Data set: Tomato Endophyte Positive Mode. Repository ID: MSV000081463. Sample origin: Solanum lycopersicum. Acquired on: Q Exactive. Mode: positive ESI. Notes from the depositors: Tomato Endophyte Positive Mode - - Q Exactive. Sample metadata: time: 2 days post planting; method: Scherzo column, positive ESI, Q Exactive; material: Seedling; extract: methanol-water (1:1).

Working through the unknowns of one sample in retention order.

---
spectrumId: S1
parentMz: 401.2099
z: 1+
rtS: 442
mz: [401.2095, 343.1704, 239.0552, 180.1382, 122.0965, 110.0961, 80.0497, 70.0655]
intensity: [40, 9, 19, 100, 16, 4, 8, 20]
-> Fragments with one fitting formula: 122.0965 C8H12N+, 80.0497 C5H6N+, 70.0655 C4H8N+. Possible markers: 70.0655 (proline immonium). No confident formula. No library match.

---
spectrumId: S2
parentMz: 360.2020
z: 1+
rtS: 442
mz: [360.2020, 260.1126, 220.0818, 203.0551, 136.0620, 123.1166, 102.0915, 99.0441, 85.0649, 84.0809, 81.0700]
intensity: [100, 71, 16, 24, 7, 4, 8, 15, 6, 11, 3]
label: ["C17H30NO7+ (precursor)", "C11H18NO6+", "C8H14NO6+", "C8H11O6+", null, "C9H15+", "C5H12NO+", "C5H7O2+", "C5H9O+", "C5H10N+", "C6H9+"]
-> Tentative composition C17H30NO7+. A better scan would help confirm this. Confidence 0.76.
Ranked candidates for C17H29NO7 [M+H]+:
CC1(C)CC(OC(=O)CC(CC(=O)O)C(=O)O)CC(C)(C)N1CCO (in silico), p=10%
none of these, p=90%

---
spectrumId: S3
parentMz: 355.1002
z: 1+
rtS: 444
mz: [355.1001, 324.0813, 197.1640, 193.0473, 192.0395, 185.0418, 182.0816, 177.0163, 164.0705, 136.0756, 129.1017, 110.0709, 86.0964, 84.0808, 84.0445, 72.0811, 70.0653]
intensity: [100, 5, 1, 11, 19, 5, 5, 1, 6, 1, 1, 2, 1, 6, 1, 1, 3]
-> Neutral losses: C6H10O5 to 193.0473. Fragments with one fitting formula: 136.0756 C8H10NO+, 110.0709 C5H8N3+, 86.0964 C5H12N+, 84.0808 C5H10N+, 70.0653 C4H8N+. Possible markers: 84.0808 (lysine or pipecolate immonium), 70.0653 (proline immonium). Candidate ion formulas, none certain: C12H15N6O7+ (95% of fragment height). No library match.

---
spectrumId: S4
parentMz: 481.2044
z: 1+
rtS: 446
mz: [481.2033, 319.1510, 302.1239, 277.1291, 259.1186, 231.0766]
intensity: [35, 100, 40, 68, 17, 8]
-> Neutral losses: C6H10O5 to 319.1510. Candidate ion formulas, none certain: C19H33N2O12+ (100% of fragment height). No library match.

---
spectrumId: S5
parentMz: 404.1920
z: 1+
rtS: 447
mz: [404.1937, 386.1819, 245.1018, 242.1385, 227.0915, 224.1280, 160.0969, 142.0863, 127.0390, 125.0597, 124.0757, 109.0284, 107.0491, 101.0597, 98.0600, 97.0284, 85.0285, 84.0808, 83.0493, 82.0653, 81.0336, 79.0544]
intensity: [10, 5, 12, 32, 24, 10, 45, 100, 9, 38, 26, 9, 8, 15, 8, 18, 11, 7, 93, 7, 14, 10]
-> Neutral losses: C6H10O5 to 242.1385. Candidate ion formulas, none certain: C18H30NO9+ (100% of fragment height). Assuming C18H30NO9+: fragments: 386.1819 C18H28NO8+, 245.1018 C11H17O6+, 242.1385 C12H20NO4+, 227.0915 C11H15O5+, 224.1280 C12H18NO3+, 160.0969 C7H14NO3+, 142.0863 C7H12NO2+, 127.0390 C6H7O3+, 125.0597 C7H9O2+, 124.0757 C7H10NO+, 109.0284 C6H5O2+, 107.0491 C7H7O+, 101.0597 C5H9O2+, 98.0600 C5H8NO+, 97.0284 C5H5O2+, 85.0285 C4H5O2+, 84.0808 C5H10N+, 83.0493 C5H7O+, 82.0653 C5H8N+, 81.0336 C5H5O+, 79.0544 C6H7+. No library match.

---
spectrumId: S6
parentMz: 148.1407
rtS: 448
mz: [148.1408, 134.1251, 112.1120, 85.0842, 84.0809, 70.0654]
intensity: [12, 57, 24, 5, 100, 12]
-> No confident formula. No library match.

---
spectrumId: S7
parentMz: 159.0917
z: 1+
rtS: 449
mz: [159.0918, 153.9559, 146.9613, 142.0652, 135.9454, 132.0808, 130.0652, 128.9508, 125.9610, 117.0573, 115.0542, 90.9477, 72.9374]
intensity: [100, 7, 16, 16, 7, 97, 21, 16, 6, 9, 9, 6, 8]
label: ["C10H11N2+ (precursor)", null, null, "C10H8N+", null, "C9H10N+", "C9H8N+", null, null, null, "C9H7+", null, null]
-> Composition C10H11N2+; not identified further. A better scan would help confirm this. Confidence 0.98.

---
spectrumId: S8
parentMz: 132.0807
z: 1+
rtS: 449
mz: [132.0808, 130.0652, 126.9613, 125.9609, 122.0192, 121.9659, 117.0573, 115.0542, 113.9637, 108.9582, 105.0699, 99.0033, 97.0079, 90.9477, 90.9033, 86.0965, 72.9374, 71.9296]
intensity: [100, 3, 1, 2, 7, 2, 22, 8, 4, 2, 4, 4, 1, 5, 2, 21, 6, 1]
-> Composition C9H10N+; not identified further.

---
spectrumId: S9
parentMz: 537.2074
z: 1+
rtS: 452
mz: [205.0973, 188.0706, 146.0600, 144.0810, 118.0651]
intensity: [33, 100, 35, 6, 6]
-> Fragments with one fitting formula: 144.0810 C10H10N+, 118.0651 C8H8N+. Candidate ion formulas, none certain: C25H33N2O11+ (100% of fragment height). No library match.

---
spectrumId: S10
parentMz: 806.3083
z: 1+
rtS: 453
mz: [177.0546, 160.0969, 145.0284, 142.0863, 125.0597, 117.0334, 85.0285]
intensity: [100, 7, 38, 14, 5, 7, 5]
label: ["C10H9O3+", "C7H14NO3+", "C9H5O2+", "C7H12NO2+", "C7H9O2+", "C8H5O+", "C4H5O2+"]
-> Tentative composition C35H52NO20+. Confidence 0.77.

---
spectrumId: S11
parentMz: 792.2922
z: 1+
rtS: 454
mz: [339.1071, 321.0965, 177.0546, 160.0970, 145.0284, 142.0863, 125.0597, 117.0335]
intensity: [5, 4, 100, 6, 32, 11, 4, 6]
label: ["C16H19O8+", "C16H17O7+", "C10H9O3+", "C7H14NO3+", "C9H5O2+", "C7H12NO2+", "C7H9O2+", "C8H5O+"]
-> Tentative composition C34H50NO20+. A better scan would help confirm this. Confidence 0.69.

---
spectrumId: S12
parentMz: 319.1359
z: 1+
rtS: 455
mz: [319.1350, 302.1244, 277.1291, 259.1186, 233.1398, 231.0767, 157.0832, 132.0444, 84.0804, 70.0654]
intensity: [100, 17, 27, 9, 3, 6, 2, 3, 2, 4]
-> Fragments with one fitting formula: 84.0804 C5H10N+, 70.0654 C4H8N+. Possible markers: 70.0654 (proline immonium). No confident formula. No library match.

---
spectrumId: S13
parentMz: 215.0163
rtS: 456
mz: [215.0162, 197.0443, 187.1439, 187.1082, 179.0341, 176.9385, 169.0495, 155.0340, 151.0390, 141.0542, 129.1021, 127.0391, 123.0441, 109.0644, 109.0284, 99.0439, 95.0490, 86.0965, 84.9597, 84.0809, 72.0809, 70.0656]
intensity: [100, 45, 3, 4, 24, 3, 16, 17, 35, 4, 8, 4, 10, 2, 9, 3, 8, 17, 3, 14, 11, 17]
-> Likely inorganic or metal-containing ion. A better scan would help confirm this. Confidence 0.78.

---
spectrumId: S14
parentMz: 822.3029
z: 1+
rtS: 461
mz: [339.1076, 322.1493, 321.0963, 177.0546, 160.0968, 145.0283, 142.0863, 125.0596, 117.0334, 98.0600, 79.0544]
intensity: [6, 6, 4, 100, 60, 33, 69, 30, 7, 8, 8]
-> Fragments with one fitting formula: 160.0968 C7H14NO3+, 142.0863 C7H12NO2+, 125.0596 C7H9O2+, 98.0600 C5H8NO+, 79.0544 C6H7+. No confident formula. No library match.

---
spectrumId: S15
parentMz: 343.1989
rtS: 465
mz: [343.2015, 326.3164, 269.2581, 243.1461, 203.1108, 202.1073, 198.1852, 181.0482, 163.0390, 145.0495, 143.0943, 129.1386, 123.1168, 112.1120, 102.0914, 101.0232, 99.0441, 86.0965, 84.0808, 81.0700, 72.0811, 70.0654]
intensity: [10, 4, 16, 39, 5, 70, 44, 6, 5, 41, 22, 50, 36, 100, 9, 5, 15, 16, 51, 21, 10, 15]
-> Fragments with one fitting formula: 129.1386 C7H17N2+, 123.1168 C9H15+, 112.1120 C7H14N+, 102.0914 C5H12NO+, 101.0232 C4H5O3+, 99.0441 C5H7O2+, 86.0965 C5H12N+, 84.0808 C5H10N+, 81.0700 C6H9+, 72.0811 C4H10N+, 70.0654 C4H8N+. Possible markers: 86.0965 (leucine or isoleucine immonium), 84.0808 (lysine or pipecolate immonium), 70.0654 (proline immonium). No confident formula. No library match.
